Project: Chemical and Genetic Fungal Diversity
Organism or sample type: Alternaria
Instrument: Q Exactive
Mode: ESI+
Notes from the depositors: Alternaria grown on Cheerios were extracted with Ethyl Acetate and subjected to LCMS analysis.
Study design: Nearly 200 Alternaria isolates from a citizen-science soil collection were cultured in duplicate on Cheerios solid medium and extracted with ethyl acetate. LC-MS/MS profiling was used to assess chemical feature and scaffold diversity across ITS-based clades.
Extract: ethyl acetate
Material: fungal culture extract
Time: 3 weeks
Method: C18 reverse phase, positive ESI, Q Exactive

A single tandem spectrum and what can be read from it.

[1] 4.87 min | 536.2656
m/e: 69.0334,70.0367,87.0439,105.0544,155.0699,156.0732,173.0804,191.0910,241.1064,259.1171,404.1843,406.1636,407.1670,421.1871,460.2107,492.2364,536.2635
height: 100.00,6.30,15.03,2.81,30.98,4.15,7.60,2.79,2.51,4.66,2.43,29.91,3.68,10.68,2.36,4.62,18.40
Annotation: Small ions: 155.0699 C8H11O3+, 87.0439 C4H7O2+, 69.0334 C4H5O+. Formula: undetermined. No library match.
